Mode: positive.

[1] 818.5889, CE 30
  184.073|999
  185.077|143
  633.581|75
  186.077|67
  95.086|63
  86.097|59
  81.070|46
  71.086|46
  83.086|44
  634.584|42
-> Best ion formula, uncertain: C44H85NO10P+. Retention time: 1112 s.
Peak formulas, by exact mass: 71.086 = C5H11+ | 81.070 = C6H9+ | 83.086 = C6H11+ | 86.097 = C5H12N+ | 95.086 = C7H11+ | 184.073 = C5H15NO4P+ | 633.581 = C41H77O4+

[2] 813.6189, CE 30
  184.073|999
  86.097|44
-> Probably PC 38:3, C46H86NO8P, as [M+H]+. What was isolated is the M+1 isotope of that ion. Retention time: 1111 s.

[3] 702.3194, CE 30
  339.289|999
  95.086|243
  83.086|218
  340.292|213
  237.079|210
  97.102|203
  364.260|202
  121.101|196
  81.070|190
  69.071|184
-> Small ions: 121.101 C9H13+, 97.102 C7H13+, 95.086 C7H11+, 83.086 C6H11+, 81.070 C6H9+, 69.071 C5H9+. No formula scored well. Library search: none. The spectrum may be mixed. Retention time: 1123 s.

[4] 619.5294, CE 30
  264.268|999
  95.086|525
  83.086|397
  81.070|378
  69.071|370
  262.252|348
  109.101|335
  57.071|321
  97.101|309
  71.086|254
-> Best ion formula, uncertain: C39H71O5+. Retention time: 1120 s.
Peak formulas, by exact mass: 57.071 = C4H9+ | 69.071 = C5H9+ | 71.086 = C5H11+ | 81.070 = C6H9+ | 83.086 = C6H11+ | 95.086 = C7H11+ | 97.101 = C7H13+ | 109.101 = C8H13+

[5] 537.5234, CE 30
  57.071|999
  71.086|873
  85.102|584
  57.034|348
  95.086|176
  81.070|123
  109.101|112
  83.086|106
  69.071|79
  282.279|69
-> Best ion formula, uncertain: C35H69O3+. Retention time: 1117 s.
Peak formulas, by exact mass: 57.034 = C3H5O+ | 57.071 = C4H9+ | 69.071 = C5H9+ | 71.086 = C5H11+ | 81.070 = C6H9+ | 83.086 = C6H11+ | 85.102 = C6H13+ | 95.086 = C7H11+ | 109.101 = C8H13+

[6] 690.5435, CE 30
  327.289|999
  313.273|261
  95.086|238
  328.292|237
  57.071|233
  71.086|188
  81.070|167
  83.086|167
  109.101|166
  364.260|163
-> Small ions: 109.101 C8H13+, 95.086 C7H11+, 83.086 C6H11+, 81.070 C6H9+, 71.086 C5H11+. No formula scored well. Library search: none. Retention time: 1113 s.

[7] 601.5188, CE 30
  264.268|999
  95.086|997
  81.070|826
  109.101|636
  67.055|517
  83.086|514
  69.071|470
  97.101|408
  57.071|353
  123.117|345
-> Composition C39H69O4+; not identified further. Retention time: 1118 s.
Peak formulas, by exact mass: 57.071 = C4H9+ | 67.055 = C5H7+ | 69.071 = C5H9+ | 81.070 = C6H9+ | 83.086 = C6H11+ | 95.086 = C7H11+ | 97.101 = C7H13+ | 109.101 = C8H13+

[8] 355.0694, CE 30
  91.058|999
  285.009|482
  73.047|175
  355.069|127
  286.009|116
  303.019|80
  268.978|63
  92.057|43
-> Reads as siloxane background ion. Retention time: 1124 s.

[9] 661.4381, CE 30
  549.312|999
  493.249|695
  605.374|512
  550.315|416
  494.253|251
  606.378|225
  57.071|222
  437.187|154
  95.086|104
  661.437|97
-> Small ions: 95.086 C7H11+. No formula scored well. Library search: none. Retention time: 1109 s.

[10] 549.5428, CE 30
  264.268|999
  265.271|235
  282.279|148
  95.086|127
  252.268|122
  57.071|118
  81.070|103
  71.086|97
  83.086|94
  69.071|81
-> Composition C36H70NO2+; not identified further. What was isolated is the M+1 isotope of that ion. The spectrum may be mixed. Retention time: 1113 s.

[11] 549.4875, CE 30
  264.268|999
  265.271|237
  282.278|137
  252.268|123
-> Best ion formula, uncertain: C35H65O4+. This spectrum alone may not be enough to confirm it. Much of the strong signal is not assigned to this ion. The spectrum may be mixed. Retention time: 1116 s.

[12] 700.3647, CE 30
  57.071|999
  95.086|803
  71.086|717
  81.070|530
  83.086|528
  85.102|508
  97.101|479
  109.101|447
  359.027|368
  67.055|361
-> Small ions: 109.101 C8H13+, 97.101 C7H13+, 95.086 C7H11+, 85.102 C6H13+, 83.086 C6H11+, 81.070 C6H9+, 71.086 C5H11+, 67.055 C5H7+. No formula scored well. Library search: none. Retention time: 1121 s.

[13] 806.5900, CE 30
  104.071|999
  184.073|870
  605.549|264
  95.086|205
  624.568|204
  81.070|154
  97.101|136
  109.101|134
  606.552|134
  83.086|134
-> A weak lead: PS 37:0, C43H84NO10P, [M+H]+. Retention time: 1117 s.
Peak formulas, by exact mass: 81.070 = C6H9+ | 83.086 = C6H11+ | 95.086 = C7H11+ | 97.101 = C7H13+ | 104.071 = C4H10NO2+ | 109.101 = C8H13+ | 184.073 = C5H15NO4P+

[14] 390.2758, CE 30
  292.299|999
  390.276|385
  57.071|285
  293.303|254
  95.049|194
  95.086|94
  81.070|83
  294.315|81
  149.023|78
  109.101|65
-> Precursor loses H3PO4 to 292.299. Small ions: 109.101 C8H13+, 95.086 C7H11+, 95.049 C6H7O+, 81.070 C6H9+. No formula scored well. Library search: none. Retention time: 1111 s.

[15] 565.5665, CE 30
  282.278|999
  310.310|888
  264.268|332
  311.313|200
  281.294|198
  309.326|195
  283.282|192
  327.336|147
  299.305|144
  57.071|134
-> Composition C36H73N2O2+; not identified further. Retention time: 1123 s.

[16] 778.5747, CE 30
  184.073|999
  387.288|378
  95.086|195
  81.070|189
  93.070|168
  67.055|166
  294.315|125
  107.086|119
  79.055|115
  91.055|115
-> Best ion formula, uncertain: C45H81NO7P+. Class: Glycerophospholipids. Retention time: 1118 s.
Peak formulas, by exact mass: 67.055 = C5H7+ | 79.055 = C6H7+ | 81.070 = C6H9+ | 91.055 = C7H7+ | 93.070 = C7H9+ | 95.086 = C7H11+ | 107.086 = C8H11+ | 184.073 = C5H15NO4P+

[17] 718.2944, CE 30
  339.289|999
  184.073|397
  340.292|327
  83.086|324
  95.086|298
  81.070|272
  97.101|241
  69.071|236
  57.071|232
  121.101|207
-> Small ions: 121.101 C9H13+, 97.101 C7H13+, 95.086 C7H11+, 83.086 C6H11+, 81.070 C6H9+, 69.071 C5H9+. No formula scored well. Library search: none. The spectrum may be mixed. Retention time: 1124 s.

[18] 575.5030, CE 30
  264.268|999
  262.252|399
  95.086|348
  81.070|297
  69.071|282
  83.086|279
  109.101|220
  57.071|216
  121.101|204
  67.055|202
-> Best ion formula, uncertain: C37H67O4+. This spectrum alone may not be enough to confirm it. Retention time: 1121 s.
Peak formulas, by exact mass: 57.071 = C4H9+ | 67.055 = C5H7+ | 69.071 = C5H9+ | 81.070 = C6H9+ | 83.086 = C6H11+ | 95.086 = C7H11+ | 109.101 = C8H13+ | 121.101 = C9H13+

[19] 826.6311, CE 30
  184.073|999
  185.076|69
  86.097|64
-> Best ion formula, uncertain: C47H89NO8P+. Retention time: 1113 s.
Peak formulas, by exact mass: 86.097 = C5H12N+ | 184.073 = C5H15NO4P+

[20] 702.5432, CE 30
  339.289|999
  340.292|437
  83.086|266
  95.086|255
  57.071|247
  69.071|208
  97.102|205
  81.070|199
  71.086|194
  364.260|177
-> Composition C39H77NO7P+; not identified further. Retention time: 1115 s.
Peak formulas, by exact mass: 57.071 = C4H9+ | 69.071 = C5H9+ | 71.086 = C5H11+ | 81.070 = C6H9+ | 83.086 = C6H11+ | 95.086 = C7H11+ | 97.102 = C7H13+ | 364.260 = C22H36O4+•

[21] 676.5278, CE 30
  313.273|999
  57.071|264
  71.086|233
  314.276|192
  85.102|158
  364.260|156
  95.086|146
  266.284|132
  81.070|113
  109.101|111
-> Composition C37H75NO7P+; not identified further. Retention time: 1108 s.

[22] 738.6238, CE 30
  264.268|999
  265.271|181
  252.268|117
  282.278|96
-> Best ion formula, uncertain: C44H84NO7+. Retention time: 1121 s.

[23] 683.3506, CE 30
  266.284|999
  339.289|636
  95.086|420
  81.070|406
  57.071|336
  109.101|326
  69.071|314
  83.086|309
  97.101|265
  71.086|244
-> Small ions: 109.101 C8H13+, 97.101 C7H13+, 95.086 C7H11+, 83.086 C6H11+, 81.070 C6H9+, 71.086 C5H11+, 69.071 C5H9+. No formula scored well. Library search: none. Retention time: 1109 s.

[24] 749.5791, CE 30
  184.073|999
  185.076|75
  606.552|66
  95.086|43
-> Candidate ion formulas, none certain: C40H82N2O8P+ (86% of fragment height). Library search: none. The spectrum may be mixed. Retention time: 1120 s.

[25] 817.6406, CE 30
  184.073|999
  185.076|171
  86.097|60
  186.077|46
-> A weak lead: PC 35:0, C43H86NO8P, [M+CH3CN+H]+. Another ion of the same compound would help confirm this. Retention time: 1112 s.
Peak formulas, by exact mass: 86.097 = C5H12N+ | 184.073 = C5H15NO4P+

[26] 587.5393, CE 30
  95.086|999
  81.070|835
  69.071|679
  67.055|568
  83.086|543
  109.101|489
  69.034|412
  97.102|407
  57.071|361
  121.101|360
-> Ion C39H71O3+, likely [M+H]+ of C39H70O3; structure open. Retention time: 1111 s.
Candidates for C39H70O3 [M+H]+, with the chance of each: 7% 2-[(Z)-octadec-9-enoyl]-4-oxohenicos-12-enal, CCCCCCCCC=CCCCCCCCC(=O)CC(C=O)C(=O)CCCCCCCC=CCCCCCCCC | 6% CCCCCC=CCC=CCCCCCCCC(=O)OCCCC(=O)CCCCCCCC=CCCCCCCCC (in silico) | 4% CCCCCC=CCC=CCCCCCCCCC(O)CCOC(=O)CCCCCCCC=CCC=CCCCCC | 83% not listed
Peak formulas, by exact mass: 57.071 = C4H9+ | 67.055 = C5H7+ | 69.034 = C4H5O+ | 69.071 = C5H9+ | 81.070 = C6H9+ | 83.086 = C6H11+ | 95.086 = C7H11+ | 97.102 = C7H13+ | 109.101 = C8H13+ | 121.101 = C9H13+

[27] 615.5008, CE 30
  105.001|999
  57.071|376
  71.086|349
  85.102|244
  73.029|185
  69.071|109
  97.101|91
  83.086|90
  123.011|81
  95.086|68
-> Ion C36H71O5S+, likely [M+H]+ of C36H70O5S; structure open. Retention time: 1117 s.
Peak formulas, by exact mass: 57.071 = C4H9+ | 69.071 = C5H9+ | 71.086 = C5H11+ | 73.029 = C3H5O2+ | 83.086 = C6H11+ | 85.102 = C6H13+ | 95.086 = C7H11+ | 97.101 = C7H13+ | 105.001 = C3H5O2S+ | 123.011 = C3H7O3S+

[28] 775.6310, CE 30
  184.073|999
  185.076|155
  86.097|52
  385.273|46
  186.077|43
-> Probably SM 38:1;O3, C43H88N2O7P, as [M]+. Retention time: 1107 s.
Peak formulas, by exact mass: 86.097 = C5H12N+ | 184.073 = C5H15NO4P+ | 385.273 = C18H42O6P+

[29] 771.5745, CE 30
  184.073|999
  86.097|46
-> Best ion formula, uncertain: C43H81NO8P+. The spectrum may be mixed. Retention time: 1110 s.

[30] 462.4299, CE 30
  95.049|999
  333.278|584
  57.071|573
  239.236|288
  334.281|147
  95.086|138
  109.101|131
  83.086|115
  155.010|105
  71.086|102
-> Small ions: 109.101 C8H13+, 95.086 C7H11+, 95.049 C6H7O+, 83.086 C6H11+, 71.086 C5H11+. No formula scored well. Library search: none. The spectrum may be mixed. Retention time: 1114 s.

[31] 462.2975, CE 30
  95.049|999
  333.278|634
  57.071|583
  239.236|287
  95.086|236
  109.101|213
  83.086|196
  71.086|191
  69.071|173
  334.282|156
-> Small ions: 109.101 C8H13+, 95.086 C7H11+, 95.049 C6H7O+, 83.086 C6H11+, 71.086 C5H11+, 69.071 C5H9+. No formula scored well. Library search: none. Retention time: 1117 s.

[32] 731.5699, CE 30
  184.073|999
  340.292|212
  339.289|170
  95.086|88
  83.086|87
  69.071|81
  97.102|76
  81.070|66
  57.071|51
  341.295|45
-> Best ion formula, uncertain: C40H80N2O7P+. Retention time: 1112 s.
Peak formulas, by exact mass: 57.071 = C4H9+ | 69.071 = C5H9+ | 81.070 = C6H9+ | 83.086 = C6H11+ | 95.086 = C7H11+ | 97.102 = C7H13+ | 184.073 = C5H15NO4P+

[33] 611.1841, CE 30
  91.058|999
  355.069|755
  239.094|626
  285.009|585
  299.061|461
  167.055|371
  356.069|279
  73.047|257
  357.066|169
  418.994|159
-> Reads as siloxane background ion. The spectrum may be mixed. Retention time: 1122 s.

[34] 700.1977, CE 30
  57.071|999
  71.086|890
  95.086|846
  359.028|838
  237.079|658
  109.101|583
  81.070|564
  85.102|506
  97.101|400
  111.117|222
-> Small ions: 111.117 C8H15+, 109.101 C8H13+, 97.101 C7H13+, 95.086 C7H11+, 85.102 C6H13+, 81.070 C6H9+, 71.086 C5H11+. No formula scored well. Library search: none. The spectrum may be mixed. Retention time: 1124 s.

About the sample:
Source: Cricetulus griseus
Acquired on: Thermo Q Exactive Orbitrap
Material: Golgi membrane from CHO cells
Extract: acidified chloroform/methanol (1:2)
Sample metadata: chromatography: Reversed phase; ACQUITY BEH C8 column (2.1 × 100 mm, 1.7 µm); Golgi membrane sample
Study: Analysis of short chain phosphatidylcholine (PC) on the Golgi membrane
